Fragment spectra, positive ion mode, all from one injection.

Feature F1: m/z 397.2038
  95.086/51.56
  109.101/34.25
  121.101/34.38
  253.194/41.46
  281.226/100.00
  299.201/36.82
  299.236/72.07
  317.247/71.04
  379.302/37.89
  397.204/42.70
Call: Neutral losses: SO3 to 317.247. Ion C21H33O5S+, likely [M+H]+ of C21H32O5S; structure open. Likely class: Steroids and steroid derivatives. It comes off at 11.7 min.
Chance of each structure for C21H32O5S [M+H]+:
- CC(=O)C1=CCC2C3CCC4CC(OS(=O)(=O)O)CCC4(C)C3CCC12C (in silico) (0.09)
- CC(=O)C1CCC2C3CC=C4CCCC(OS(=O)(=O)O)C4(C)C3CCC12C (0.03)
- none of these (0.88)

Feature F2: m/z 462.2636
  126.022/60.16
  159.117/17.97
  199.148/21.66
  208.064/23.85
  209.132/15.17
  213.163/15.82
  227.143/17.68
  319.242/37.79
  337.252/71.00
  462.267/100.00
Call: By mass alone: 159.117 C12H15+. No confident formula. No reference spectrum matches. It comes off at 11.5 min.

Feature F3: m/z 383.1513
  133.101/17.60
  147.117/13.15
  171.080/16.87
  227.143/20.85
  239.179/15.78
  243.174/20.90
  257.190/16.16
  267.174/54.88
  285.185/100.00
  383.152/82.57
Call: By mass alone: 147.117 C11H15+, 133.101 C10H13+. Tentative formulas, best first: C19H27O6S+, score 0.29. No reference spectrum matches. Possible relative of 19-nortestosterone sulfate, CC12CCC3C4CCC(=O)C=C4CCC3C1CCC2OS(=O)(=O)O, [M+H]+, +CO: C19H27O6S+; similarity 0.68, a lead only. It comes off at 11.4 min.

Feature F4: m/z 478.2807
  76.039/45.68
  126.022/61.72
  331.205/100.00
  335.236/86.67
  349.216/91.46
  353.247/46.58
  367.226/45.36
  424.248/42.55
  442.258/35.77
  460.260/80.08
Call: Neutral losses: 3 H2O to 424.248. By mass alone: 76.039 C2H6NO2+. Tentative formulas, best first: C26H40NO7+, score 0.12. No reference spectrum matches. It comes off at 11.4 min.

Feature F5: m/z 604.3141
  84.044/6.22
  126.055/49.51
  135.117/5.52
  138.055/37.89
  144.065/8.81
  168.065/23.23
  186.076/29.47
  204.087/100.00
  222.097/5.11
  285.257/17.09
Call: By mass alone: 168.065 C8H10NO3+, 144.065 C6H10NO3+, 138.055 C7H8NO2+, 126.055 C6H8NO2+, 84.044 C4H6NO+. Tentative formulas, best first: C29H50NO10S+, score 0.67. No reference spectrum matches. It comes off at 11.4 min.

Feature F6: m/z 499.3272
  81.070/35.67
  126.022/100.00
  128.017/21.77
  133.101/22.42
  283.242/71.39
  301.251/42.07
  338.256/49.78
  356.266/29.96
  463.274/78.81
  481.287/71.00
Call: Best ion formula, uncertain: C28H43N4O4+. The call may need more than this one scan. It comes off at 11.6 min.
Chance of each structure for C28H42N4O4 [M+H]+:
- O=C(CCc1ccccc1O)NCCCNCCCCNCCCNC(=O)CCc1ccccc1O (0.09)
- NCCCNCCCCN(CCCNC(=O)CCc1ccc(O)cc1)C(=O)CCc1ccc(O)cc1 (in silico) (0.04)
- none of these (0.87)

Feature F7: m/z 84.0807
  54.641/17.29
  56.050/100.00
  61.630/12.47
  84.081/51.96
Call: Neutral losses: C2H4 to 56.050. Ion C5H10N+, likely [M+H]+ of C5H9N; structure open. A better scan would help confirm this. It comes off at 11.5 min.

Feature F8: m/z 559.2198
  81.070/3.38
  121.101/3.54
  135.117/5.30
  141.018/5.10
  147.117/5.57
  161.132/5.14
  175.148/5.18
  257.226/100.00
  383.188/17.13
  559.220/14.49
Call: Neutral losses: C6H8O6 to 383.188. By mass alone: 161.132 C12H17+, 147.117 C11H15+, 135.117 C10H15+. Tentative formulas, best first: C35H31N2O5+, score 0.19; C33H32N2NaO5+, score 0.13; C29H36ClN2O7+, score 0.10. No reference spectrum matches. It comes off at 11.6 min.

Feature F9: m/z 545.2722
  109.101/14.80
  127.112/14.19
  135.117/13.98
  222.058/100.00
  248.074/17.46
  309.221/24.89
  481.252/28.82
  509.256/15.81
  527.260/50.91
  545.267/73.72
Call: By mass alone: 135.117 C10H15+, 127.112 C8H15O+, 109.101 C8H13+. No confident formula. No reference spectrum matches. It comes off at 11.4 min.

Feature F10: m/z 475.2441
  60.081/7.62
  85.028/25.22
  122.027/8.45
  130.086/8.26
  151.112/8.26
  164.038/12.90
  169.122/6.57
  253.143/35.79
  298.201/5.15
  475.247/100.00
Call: By mass alone: 169.122 C10H17O2+, 151.112 C10H15O+, 130.086 C6H12NO2+, 85.028 C4H5O2+, 60.081 C3H10N+. Possible markers: 85.028 (the acylcarnitine marker). Tentative formulas, best first: C25H35N2O7+, score 0.18. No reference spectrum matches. It comes off at 11.5 min.

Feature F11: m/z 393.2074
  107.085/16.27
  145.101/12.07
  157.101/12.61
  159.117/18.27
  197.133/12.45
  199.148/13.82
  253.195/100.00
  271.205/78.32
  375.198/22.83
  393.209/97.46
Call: Neutral losses: H2O to 375.198. Fragments: 375.198 C22H31O3S+, 271.205 C19H27O+, 253.195 C19H25+. Best ion formula, uncertain: C22H33O4S+. It comes off at 11.5 min.

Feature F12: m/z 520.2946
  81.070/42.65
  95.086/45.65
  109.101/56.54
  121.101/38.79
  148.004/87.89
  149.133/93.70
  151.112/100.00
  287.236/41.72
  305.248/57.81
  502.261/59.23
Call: By mass alone: 151.112 C10H15O+, 149.133 C11H17+, 109.101 C8H13+, 95.086 C7H11+, 81.070 C6H9+. No confident formula. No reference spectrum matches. It comes off at 11.5 min.

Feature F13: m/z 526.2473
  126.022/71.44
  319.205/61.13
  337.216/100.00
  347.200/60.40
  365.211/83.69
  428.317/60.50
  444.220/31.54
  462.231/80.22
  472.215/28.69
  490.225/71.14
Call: Neutral losses: 3 H2O to 472.215, CH2O2 + H2O to 462.231. Best ion formula, uncertain: C26H40NO8S+. Likely class: Steroids and steroid derivatives. It comes off at 11.7 min.

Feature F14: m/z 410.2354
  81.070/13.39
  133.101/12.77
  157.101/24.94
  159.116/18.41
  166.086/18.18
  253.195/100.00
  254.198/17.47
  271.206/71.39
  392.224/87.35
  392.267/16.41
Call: Neutral losses: H2O to 392.224. Ion C22H36NO4S+, likely [M+H]+ of C22H35NO4S; structure open. It comes off at 11.6 min.

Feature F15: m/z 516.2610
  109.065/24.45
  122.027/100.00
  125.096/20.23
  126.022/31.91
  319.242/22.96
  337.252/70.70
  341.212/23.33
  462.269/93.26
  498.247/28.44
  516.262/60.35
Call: By mass alone: 125.096 C8H13O+, 109.065 C7H9O+. No confident formula. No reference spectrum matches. It comes off at 11.5 min.

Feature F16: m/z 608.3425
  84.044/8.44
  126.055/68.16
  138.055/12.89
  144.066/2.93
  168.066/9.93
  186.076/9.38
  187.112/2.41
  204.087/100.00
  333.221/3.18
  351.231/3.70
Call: Peaks explained: 204.087 C8H14NO5+, 126.055 C6H8NO2+. Ion C32H50NO10+, likely [M+H]+ of C32H49NO10; structure open. It comes off at 11.5 min.

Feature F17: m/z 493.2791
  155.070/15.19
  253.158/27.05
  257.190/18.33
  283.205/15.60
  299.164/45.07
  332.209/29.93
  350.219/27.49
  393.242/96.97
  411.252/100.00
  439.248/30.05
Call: Neutral losses: 3 H2O to 439.248. Ion C27H41O8+, likely [M+H]+ of C27H40O8; structure open. Likely class: Steroids and steroid derivatives. It comes off at 11.6 min.

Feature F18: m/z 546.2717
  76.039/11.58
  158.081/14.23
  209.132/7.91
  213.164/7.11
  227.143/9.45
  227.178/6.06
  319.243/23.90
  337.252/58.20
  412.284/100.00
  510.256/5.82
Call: Peaks explained: 337.252 C24H33O+, 319.243 C24H31+. Composition C26H44NO9S+; not identified further. Likely class: Steroids and steroid derivatives. It comes off at 11.6 min.

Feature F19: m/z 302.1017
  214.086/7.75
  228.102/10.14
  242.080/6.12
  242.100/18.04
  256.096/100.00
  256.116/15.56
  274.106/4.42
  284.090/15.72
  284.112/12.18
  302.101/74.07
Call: Neutral losses: CH2O2 to 256.096, C2H2O3 to 228.102. Ion C16H16NO5+, likely [M+H]+ of C16H15NO5; structure open. It comes off at 11.4 min.

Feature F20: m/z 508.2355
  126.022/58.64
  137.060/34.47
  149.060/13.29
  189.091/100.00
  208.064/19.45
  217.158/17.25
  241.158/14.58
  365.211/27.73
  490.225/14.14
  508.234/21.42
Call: Neutral losses: H2O to 490.225. Best ion formula, uncertain: C26H38NO7S+. It comes off at 11.4 min.

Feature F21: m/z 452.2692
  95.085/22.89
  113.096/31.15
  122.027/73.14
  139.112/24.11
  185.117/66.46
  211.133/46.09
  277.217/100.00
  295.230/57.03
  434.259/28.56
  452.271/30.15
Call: Neutral losses: H2O to 434.259. By mass alone: 139.112 C9H15O+, 113.096 C7H13O+, 95.085 C7H11+. No confident formula. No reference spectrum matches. It comes off at 11.6 min.

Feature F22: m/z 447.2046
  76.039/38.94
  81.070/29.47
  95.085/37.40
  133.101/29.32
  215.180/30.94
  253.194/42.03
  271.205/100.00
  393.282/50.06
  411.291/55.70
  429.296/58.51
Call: By mass alone: 133.101 C10H13+, 95.085 C7H11+, 81.070 C6H9+, 76.039 C2H6NO2+. No confident formula. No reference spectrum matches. It comes off at 11.6 min.

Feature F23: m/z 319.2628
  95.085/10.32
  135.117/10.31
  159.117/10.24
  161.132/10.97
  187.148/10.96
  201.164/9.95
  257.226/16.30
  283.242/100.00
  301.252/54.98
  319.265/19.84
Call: Neutral losses: H2O to 301.252, 2 H2O to 283.242. [M+H]+ of C21H34O2; a weak lead is 3alpha-hydroxy-5alpha-pregnan-20-one, CC(=O)C1CCC2C3CCC4CC(O)CCC4(C)C3CCC12C or something close to it. Likely class: Steroids and steroid derivatives. It comes off at 11.6 min.
Chance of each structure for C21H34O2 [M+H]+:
- 3alpha-hydroxy-5alpha-pregnan-20-one, CC(=O)C1CCC2C3CCC4CC(O)CCC4(C)C3CCC12C (0.32)
- CC(=O)C1CCC2C3CCC4CC(C)(O)CCC4C3CCC12C (0.06)
- CC(=O)C1CCC2C3CCC4(C)CC(O)CCC4C3CCC12C (0.04)
- CC=C1CCC2C3CCC4CC(O)CCC4(C)C3C(O)CC12C (0.03)
- none of these (0.55)

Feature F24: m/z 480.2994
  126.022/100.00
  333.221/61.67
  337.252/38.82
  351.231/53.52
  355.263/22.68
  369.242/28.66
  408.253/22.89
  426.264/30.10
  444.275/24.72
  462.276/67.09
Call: No confident formula. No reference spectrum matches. It comes off at 11.7 min.

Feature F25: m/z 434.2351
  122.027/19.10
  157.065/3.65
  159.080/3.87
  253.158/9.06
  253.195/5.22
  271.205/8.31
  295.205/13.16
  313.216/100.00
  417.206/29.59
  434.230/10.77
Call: Tentative formulas, best first: C24H36NO4S+, score 0.90. If right, neutral C24H32O4S, [M+NH4]+. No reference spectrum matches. It comes off at 11.6 min.

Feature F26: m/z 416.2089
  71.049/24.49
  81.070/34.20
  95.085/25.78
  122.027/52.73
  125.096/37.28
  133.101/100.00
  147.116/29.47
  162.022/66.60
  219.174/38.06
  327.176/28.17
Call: By mass alone: 147.116 C11H15+, 133.101 C10H13+, 125.096 C8H13O+, 95.085 C7H11+, 81.070 C6H9+. Tentative formulas, best first: C20H34NO6S+, score 0.27. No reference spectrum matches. It comes off at 11.5 min.

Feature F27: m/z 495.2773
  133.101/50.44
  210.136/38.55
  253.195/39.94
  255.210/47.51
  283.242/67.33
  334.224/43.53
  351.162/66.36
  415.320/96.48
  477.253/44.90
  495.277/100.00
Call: Neutral losses: SO3 to 415.320. By mass alone: 133.101 C10H13+. No confident formula. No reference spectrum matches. It comes off at 11.4 min.

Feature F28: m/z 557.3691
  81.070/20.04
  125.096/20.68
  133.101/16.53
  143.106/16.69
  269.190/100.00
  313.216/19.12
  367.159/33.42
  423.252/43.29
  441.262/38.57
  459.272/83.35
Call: By mass alone: 143.106 C8H15O2+, 133.101 C10H13+, 125.096 C8H13O+, 81.070 C6H9+. Tentative formulas, best first: C31H49N4O5+, score 0.08. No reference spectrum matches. It comes off at 11.4 min.

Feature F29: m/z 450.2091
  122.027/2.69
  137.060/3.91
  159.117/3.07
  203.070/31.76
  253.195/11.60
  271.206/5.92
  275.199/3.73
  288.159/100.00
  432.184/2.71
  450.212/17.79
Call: Tentative formulas, best first: C27H32NO3S+, score 0.36; C21H33NNaO8+, score 0.18. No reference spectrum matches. It comes off at 11.5 min.

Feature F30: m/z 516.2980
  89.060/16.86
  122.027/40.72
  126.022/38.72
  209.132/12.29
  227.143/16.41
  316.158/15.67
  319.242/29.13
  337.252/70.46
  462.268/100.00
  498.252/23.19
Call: Neutral losses: 3 H2O to 462.268. Likely Taurocholic acid, CC(CCC(=O)NCCS(=O)(=O)O)C1CCC2C3C(O)CC4CC(O)CCC4(C)C3CC(O)C12C or a close isomer (C26H45NO7S, [M+H]+). Likely class: Steroids and steroid derivatives. It comes off at 11.4 min.
Chance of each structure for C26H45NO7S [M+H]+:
- Taurocholic acid, CC(CCC(=O)NCCS(=O)(=O)O)C1CCC2C3C(O)CC4CC(O)CCC4(C)C3CC(O)C12C (0.28)
- taurohyocholic acid, CC(CCC(=O)NCCS(=O)(=O)O)C1CCC2C3C(O)C(O)C4CC(O)CCC4(C)C3CCC12C (0.12)
- CC(CCC(=O)NCCS(=O)(=O)O)C1CCC2C3(O)CCC4CC(O)CCC4(C)C3CC(O)C12C (0.11)
- CC(CCC(=O)NCCS(=O)(=O)O)C1CCC2C3C(O)CC4CC(O)CCC4(C)C3C(O)CC12C (0.04)
- none of these (0.45)

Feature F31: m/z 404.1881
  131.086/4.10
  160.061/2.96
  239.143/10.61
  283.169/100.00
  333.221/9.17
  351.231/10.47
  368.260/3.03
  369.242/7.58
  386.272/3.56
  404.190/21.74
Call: Fragments: 283.169 C19H23O2+, 239.143 C17H19O+, 131.086 C10H11+. Best ion formula, uncertain: C22H30NO4S+. It comes off at 11.6 min.

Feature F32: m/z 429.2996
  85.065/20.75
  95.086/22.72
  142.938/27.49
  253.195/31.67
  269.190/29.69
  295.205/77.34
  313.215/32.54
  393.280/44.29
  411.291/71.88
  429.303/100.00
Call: Neutral losses: 2 H2O to 393.280. By mass alone: 95.086 C7H11+, 85.065 C5H9O+. No confident formula. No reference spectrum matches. It comes off at 11.4 min.

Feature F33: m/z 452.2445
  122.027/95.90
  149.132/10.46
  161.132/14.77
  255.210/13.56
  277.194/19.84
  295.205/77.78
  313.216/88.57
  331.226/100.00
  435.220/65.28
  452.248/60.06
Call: Neutral losses: NH3 to 435.220. Ion C24H38NO5S+, likely [M+H]+ of C24H37NO5S; structure open. It comes off at 11.4 min.
Chance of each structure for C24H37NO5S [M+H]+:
- CC12CCC(O)CC1=CCC1C2CCC2(C)C1CC(SCC(N)C(=O)O)C2C(=O)CO (in silico) (0.10)
- none of these (0.90)

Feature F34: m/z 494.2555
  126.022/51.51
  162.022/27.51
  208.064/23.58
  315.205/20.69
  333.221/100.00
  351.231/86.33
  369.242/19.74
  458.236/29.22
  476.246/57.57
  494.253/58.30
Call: Neutral losses: H2O to 476.246, 2 H2O to 458.236. Tentative formulas, best first: C26H40NO6S+, score 0.67. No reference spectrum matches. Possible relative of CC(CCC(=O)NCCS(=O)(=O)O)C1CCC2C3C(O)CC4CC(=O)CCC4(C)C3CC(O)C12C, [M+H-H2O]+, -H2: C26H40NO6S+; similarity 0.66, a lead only. It comes off at 11.5 min.

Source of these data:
Source: Homo sapiens
Method: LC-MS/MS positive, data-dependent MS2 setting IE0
Material: meconium
Title: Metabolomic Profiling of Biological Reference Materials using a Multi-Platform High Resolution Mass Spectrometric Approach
Tags: Metabolomics, Biofluid
